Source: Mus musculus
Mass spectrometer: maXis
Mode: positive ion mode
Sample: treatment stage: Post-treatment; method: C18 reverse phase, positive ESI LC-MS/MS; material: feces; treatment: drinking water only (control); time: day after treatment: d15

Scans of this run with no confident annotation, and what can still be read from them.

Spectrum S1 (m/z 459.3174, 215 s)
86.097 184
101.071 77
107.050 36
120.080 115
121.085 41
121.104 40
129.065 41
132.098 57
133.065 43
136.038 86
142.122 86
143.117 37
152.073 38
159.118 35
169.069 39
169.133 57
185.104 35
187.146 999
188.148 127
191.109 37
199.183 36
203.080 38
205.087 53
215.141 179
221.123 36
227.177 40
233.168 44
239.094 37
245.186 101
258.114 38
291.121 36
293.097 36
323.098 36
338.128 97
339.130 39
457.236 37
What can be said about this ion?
Best ion formula, uncertain: C22H43N4O6+.

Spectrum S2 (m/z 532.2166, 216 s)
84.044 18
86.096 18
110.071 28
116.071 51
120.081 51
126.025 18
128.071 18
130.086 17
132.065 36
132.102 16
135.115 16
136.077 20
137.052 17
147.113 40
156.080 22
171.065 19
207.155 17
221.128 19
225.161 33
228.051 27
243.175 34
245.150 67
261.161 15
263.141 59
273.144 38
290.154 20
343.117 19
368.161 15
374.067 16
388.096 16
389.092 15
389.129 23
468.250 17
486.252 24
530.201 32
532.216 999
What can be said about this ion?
Small ions: 132.065 C5H10NO3+, 120.081 C8H10N+, 116.071 C5H10NO2+, 86.096 C5H12N+, 84.044 C4H6NO+. Possible markers: 120.081 (phenylalanine immonium), 86.096 (leucine or isoleucine immonium), 84.044 (glutamate or glutamine fragment).

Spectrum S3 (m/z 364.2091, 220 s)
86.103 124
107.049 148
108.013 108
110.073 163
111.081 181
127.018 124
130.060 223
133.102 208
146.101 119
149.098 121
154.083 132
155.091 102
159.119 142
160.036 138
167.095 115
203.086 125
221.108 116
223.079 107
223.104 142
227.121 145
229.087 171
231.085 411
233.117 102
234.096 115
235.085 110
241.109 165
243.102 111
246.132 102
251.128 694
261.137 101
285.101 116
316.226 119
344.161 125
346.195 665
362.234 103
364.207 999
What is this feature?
Small ions: 133.102 C10H13+, 111.081 C7H11O+.
